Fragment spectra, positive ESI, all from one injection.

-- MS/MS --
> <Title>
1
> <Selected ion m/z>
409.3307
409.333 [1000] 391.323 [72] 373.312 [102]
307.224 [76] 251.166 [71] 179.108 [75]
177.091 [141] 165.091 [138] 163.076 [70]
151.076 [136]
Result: Best ion formula, uncertain: C25H45O4+. This scan alone may not settle the call. Retention time: 2.0 min.

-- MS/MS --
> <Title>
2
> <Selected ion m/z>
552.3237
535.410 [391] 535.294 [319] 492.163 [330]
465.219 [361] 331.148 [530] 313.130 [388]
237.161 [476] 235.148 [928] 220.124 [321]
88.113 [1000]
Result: Losses from the precursor: NH3 to 535.294. Small ions: 88.113 C5H14N+. Retention time: 1.8 min.

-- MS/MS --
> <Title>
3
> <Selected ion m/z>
531.2734
531.274 [1000](C33H39O6+ (precursor)) 411.181 [110](C24H27O6+) 397.201 [136](C24H29O5+)
307.117 [67](C16H19O6+) 263.128 [68](C15H19O4+) 243.101 [31](C15H15O3+)
237.164 [16] 235.149 [48](C18H19+) 133.065 [166](C9H9O+)
119.085 [721](C9H11+)
Result: Best ion formula, uncertain: C33H39O6+. This ion alone may not settle the call. Confidence 0.83. Retention time: 2.1 min.

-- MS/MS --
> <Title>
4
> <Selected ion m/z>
550.3492
550.347 [1000](C27H53NO8P+ (precursor)) 533.294 [120] 533.271 [61]
491.246 [68] 438.210 [40] 435.169 [104]
229.001 [58] 184.074 [471](C5H15NO4P+) 119.085 [57](C9H11+)
59.064 [113]
Result: Best ion formula, uncertain: C27H53NO8P+. This scan alone may not settle the call. Confidence 0.85. Retention time: 1.8 min.

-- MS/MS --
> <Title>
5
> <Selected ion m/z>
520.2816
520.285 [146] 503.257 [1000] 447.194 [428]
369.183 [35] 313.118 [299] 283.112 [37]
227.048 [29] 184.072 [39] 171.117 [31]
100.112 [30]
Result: Losses from the precursor: NH3 to 503.257. Tentative formulas, best first: C30H38N3O5+ (score 0.62, explains 91%); C28H43NO6P+ (score 0.17, explains 91%); C27H42N3O5S+ (score 0.11, explains 89%). Under C30H38N3O5+: fragments: 503.257 C30H35N2O5+, 447.194 C26H27N2O5+, 313.118 C17H17N2O4+. Retention time: 2.0 min.

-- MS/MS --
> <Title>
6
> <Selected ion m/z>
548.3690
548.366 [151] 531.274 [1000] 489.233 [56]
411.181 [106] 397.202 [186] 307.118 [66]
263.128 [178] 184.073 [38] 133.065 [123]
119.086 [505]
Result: Composition C28H55NO7P+; not identified further. Retention time: 2.0 min.

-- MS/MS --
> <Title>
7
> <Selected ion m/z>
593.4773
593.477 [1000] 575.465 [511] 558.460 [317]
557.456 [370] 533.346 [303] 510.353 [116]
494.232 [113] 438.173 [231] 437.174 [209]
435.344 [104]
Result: Best ion formula, uncertain: C36H65O6+. Retention time: 1.9 min.

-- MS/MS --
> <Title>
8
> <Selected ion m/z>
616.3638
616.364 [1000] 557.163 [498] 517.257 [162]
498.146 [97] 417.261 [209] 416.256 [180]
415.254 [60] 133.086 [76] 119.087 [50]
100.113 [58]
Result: Best ion formula, uncertain: C29H56NNaO9P+. This ion alone may not settle the call. Retention time: 1.8 min.

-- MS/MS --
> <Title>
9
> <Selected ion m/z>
489.2165
489.216 [728](C23H39O7P2+ (precursor)) 433.155 [728](C19H31O7P2+ (loss of C4H8)) 377.091 [1000](C15H23O7P2+)
321.029 [420](C11H15O7P2+) 244.996 [22] 241.062 [34]
175.015 [37] 147.020 [134](C5H8O3P+) 129.009 [13]
117.010 [14]
Result: Best ion formula, uncertain: C23H39O7P2+. This ion alone may not settle the call. Confidence 0.79. Retention time: 2.1 min.

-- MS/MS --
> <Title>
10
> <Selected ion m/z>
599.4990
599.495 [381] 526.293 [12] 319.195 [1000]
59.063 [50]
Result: Best ion formula, uncertain: C34H67N2O6+. This ion alone may not settle the call. Retention time: 1.8 min.

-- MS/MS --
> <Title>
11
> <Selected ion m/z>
558.4714
558.471 [535](C32H64NO6+ (precursor)) 541.450 [253](C32H61O6+ (loss of NH3)) 523.437 [368](C32H59O5+ (loss of H2O + NH3))
505.424 [221](C32H57O4+ (loss of 2 H2O + NH3)) 417.302 [83] 317.270 [473](C18H37O4+)
299.257 [182](C18H35O3+) 281.248 [1000](C18H33O2+) 263.238 [165](C18H31O+)
245.226 [86](C18H29+)
Result: Best ion formula, uncertain: C32H64NO6+. Confidence 0.89. Retention time: 1.8 min.

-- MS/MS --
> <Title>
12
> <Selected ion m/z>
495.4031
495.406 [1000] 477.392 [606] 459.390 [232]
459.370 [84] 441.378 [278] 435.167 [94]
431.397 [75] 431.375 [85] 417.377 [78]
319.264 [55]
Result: Best ion formula, uncertain: C30H55O5+. This scan alone may not settle the call. Retention time: 1.8 min.

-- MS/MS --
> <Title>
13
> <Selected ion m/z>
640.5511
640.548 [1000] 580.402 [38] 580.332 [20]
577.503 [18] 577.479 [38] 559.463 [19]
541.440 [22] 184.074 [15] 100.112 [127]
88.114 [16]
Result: Small ions: 100.112 C6H14N+. Retention time: 2.0 min.

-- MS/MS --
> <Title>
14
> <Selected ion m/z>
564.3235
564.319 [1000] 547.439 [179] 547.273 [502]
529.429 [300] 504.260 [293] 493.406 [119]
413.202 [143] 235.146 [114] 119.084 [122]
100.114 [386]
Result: Not annotated. Retention time: 2.0 min.

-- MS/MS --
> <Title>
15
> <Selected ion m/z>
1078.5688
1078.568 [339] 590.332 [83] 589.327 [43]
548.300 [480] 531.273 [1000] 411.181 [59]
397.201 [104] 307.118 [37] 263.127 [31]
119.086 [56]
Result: Best ion formula, uncertain: C66H80NO12+. This ion alone may not settle the call. Some main peaks are unassigned, so the spectrum may be mixed. Retention time: 2.1 min.

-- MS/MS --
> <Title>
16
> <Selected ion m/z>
548.3004
548.299 [295](C33H42NO6+ (precursor)) 531.272 [1000](C33H39O6+ (loss of NH3)) 411.180 [201](C24H27O6+)
397.201 [338](C24H29O5+) 307.118 [132](C16H19O6+) 263.128 [342](C15H19O4+)
243.101 [47](C15H15O3+) 235.148 [72](C18H19+) 133.065 [235](C9H9O+)
119.085 [678](C9H11+)
Result: Ion C33H42NO6+, likely [M+NH4]+ of C33H38O6; structure open. Confidence 0.89. Retention time: 2.2 min.

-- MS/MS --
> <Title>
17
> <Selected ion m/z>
531.3854
531.388 [1000](C27H56NaO8+ (precursor)) 513.279 [6] 411.184 [19]
397.200 [26] 307.122 [11] 263.130 [13]
243.104 [7] 235.148 [8] 133.064 [27](C9H9O+)
119.086 [134](C9H11+)
Result: Ion C27H56NaO8+, likely [M+Na]+ of C27H56O8; structure open. Likely class: Organooxygen compounds. This ion alone may not settle the call. Confidence 0.85. Retention time: 2.0 min.

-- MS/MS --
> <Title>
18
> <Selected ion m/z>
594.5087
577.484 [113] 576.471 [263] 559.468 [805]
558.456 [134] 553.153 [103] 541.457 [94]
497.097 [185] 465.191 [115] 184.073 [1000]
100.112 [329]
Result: Losses from the precursor: NH3 to 577.484, H2O + NH3 to 559.468. Small ions: 100.112 C6H14N+. Retention time: 1.9 min.

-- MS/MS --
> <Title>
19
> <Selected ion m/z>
466.3877
466.390 [476](C28H52NO4+ (precursor)) 449.363 [557](C28H49O4+ (loss of NH3)) 431.351 [624](C28H47O3+ (loss of H2O + NH3))
413.342 [661](C28H45O2+ (loss of 2 H2O + NH3)) 403.356 [1000](C27H47O2+ (loss of CH5NO2)) 389.340 [142](C26H45O2+ (loss of C2H7NO2))
332.148 [76] 279.231 [154](C18H31O2+) 236.152 [139]
235.148 [73](C18H19+)
Result: Tentatively the lipid FA 28:4;O2 (C28H48O4, [M+NH4]+). Confidence 0.57. Retention time: 1.9 min.

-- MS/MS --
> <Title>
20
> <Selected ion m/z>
433.1534
433.155 [1000](C24H27NaO4P+ (precursor)) 377.091 [268](C20H19NaO4P+ (loss of C4H8)) 335.176 [97]
321.029 [156](C16H11NaO4P+) 279.116 [63] 271.206 [48]
244.998 [63](C10H7NaO4P+) 223.051 [63] 215.145 [30]
147.117 [44](C11H15+)
Result: Best ion formula, uncertain: C24H27NaO4P+. This ion alone may not settle the call. Confidence 0.53. Retention time: 2.1 min.

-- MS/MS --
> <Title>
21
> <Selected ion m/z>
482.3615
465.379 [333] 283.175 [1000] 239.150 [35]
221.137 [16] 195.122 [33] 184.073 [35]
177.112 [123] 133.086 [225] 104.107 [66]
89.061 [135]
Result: Best ion formula, uncertain: C24H53NO6P+. Retention time: 1.9 min.

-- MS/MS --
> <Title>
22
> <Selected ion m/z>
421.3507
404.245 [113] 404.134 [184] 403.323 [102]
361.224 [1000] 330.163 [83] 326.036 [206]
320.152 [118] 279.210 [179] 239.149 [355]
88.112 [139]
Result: Best ion formula, uncertain: C23H49O6+. This scan alone may not settle the call. Retention time: 2.1 min.

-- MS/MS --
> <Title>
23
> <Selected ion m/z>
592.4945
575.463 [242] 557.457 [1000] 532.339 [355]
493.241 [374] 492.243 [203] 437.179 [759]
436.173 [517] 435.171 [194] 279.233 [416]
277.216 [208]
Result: Best ion formula, uncertain: C36H66NO5+. This scan alone may not settle the call. Retention time: 1.8 min.

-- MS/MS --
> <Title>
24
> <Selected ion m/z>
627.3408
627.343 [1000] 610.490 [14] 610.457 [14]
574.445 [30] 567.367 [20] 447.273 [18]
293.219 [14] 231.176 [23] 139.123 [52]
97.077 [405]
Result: Small ions: 139.123 C8H15N2+, 97.077 C5H9N2+. Retention time: 2.1 min.

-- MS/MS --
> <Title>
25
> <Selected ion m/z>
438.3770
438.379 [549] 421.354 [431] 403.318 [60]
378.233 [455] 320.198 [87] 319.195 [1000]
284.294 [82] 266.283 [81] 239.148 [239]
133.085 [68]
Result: Best ion formula, uncertain: C23H52NO6+. This scan alone may not settle the call. Retention time: 1.9 min.

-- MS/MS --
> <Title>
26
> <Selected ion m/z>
662.4001
645.346 [497] 630.367 [80] 617.178 [177]
602.257 [52] 525.283 [117](C24H46O10P+) 259.169 [85](C17H23O2+)
184.072 [367](C5H15NO4P+) 132.138 [1000](C7H18NO+) 132.113 [379]
115.087 [227]
Result: Best ion formula, uncertain: C33H61NO10P+. This scan alone may not settle the call. Confidence 0.58. Retention time: 2.1 min.

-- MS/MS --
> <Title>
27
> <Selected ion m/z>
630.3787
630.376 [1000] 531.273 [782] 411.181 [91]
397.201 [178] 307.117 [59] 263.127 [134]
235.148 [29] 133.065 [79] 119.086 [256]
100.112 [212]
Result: Small ions: 119.086 C9H11+, 100.112 C6H14N+. Tentative formulas, best first: C32H57NO9P+ (score 0.24, explains 100%); C39H52NO6+ (score 0.17, explains 100%). Retention time: 2.2 min.

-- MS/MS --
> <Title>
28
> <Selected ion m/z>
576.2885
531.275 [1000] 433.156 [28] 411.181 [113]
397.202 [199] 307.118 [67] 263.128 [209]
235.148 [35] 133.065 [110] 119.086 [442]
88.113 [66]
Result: Small ions: 119.086 C9H11+, 88.113 C5H14N+. Retention time: 2.1 min.

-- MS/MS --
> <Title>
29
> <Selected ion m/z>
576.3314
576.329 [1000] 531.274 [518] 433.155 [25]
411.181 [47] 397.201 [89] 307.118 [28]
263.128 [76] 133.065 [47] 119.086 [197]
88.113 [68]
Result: Losses from the precursor: C2H7N to 531.274. Small ions: 119.086 C9H11+. Tentative formulas, best first: C35H46NO6+ (score 0.09, explains 87%). Retention time: 2.0 min.

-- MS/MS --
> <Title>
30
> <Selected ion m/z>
506.2424
506.246 [255](C23H42NO7P2+ (precursor)) 489.218 [888](C23H39O7P2+ (loss of NH3)) 433.155 [813](C19H31O7P2+ (loss of C4H11N))
377.092 [1000](C15H23O7P2+) 335.179 [68](C19H28O3P+) 321.030 [375](C11H15O7P2+)
279.114 [34] 271.206 [22] 223.051 [21]
147.020 [87](C5H8O3P+)
Result: Ion C23H42NO7P2+, likely [M+NH4]+ of C23H38O7P2; structure open. Confidence 0.81. Retention time: 2.0 min.
Candidates for C23H38O7P2 [M+NH4]+, with the chance of each: CC(C)(C)c1cc(C(C)(C)C)c(OP2OCC3(CO2)COP(=O)(O)OC3)c(C(C)(C)C)c1 (in silico) 18%; something else 82%

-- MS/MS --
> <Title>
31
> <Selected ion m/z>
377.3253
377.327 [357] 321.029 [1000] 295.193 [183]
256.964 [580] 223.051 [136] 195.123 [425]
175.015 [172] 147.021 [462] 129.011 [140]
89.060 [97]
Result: Best ion formula, uncertain: C21H45O5+. Retention time: 2.1 min.

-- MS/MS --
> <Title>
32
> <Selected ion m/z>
614.4840
614.483 [1000](C31H68NO10+ (precursor)) 597.457 [85](C31H65O10+ (loss of NH3)) 415.254 [551](C18H39O10+)
371.228 [36](C16H35O9+) 327.200 [24](C14H31O8+) 265.164 [17]
221.138 [31](C10H21O5+) 177.112 [95](C8H17O4+) 133.086 [144](C6H13O3+)
89.061 [60]
Result: Ion C31H68NO10+, likely [M+NH4]+ of C31H64O10; structure open. Confidence 0.85. Retention time: 1.9 min.
Candidates for C31H64O10 [M+NH4]+, with the chance of each: CCCCCCCCCCCCCOCCOCCOCCOCCOCCOCCOCCOCCOCCO 5%; CCCCCCCC(CCCCC)OCCOCCOCCOCCOCCOCCOCCOCCOCCO 5%; CCCCCCCCCCCC(C)OCCOCCOCCOCCOCCOCCOCCOCCOCCO (in silico) 3%; something else 87%

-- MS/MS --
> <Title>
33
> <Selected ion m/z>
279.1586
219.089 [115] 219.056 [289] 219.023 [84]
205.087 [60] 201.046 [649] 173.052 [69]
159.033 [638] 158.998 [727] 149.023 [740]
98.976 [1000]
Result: Likely calcium adduct ion: CaC10H27N2O4+. Confidence 0.73. Retention time: 1.9 min.

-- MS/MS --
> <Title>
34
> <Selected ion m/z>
336.3104
336.313 [365](C18H42NO4+ (precursor)) 319.288 [391] 319.232 [15]
301.294 [21] 169.159 [20] 151.097 [1000](C6H15O4+)
147.116 [15] 133.086 [81] 107.071 [11]
89.061 [254]
Result: Likely Triethylene Glycol Monododecyl Ether, CCCCCCCCCCCCOCCOCCOCCO or a close isomer (C18H38O4, [M+NH4]+). Confidence 0.70. Retention time: 1.8 min.
Candidates for C18H38O4 [M+NH4]+, with the chance of each: Triethylene Glycol Monododecyl Ether, CCCCCCCCCCCCOCCOCCOCCO 70%; 2-[2-[2-(10-methylundecoxy)ethoxy]ethoxy]ethanol, CC(C)CCCCCCCCCOCCOCCOCCO 6%; 2-[2-[2-(3-methylundecoxy)ethoxy]ethoxy]ethanol, CCCCCCCCC(C)CCOCCOCCOCCO 5%; 2-[2-[2-(9-methylundecoxy)ethoxy]ethoxy]ethanol, CCC(C)CCCCCCCCOCCOCCOCCO 4%; 2-[2-[2-(5-methylundecoxy)ethoxy]ethoxy]ethanol, CCCCCCC(C)CCCCOCCOCCOCCO 3%; something else 12%

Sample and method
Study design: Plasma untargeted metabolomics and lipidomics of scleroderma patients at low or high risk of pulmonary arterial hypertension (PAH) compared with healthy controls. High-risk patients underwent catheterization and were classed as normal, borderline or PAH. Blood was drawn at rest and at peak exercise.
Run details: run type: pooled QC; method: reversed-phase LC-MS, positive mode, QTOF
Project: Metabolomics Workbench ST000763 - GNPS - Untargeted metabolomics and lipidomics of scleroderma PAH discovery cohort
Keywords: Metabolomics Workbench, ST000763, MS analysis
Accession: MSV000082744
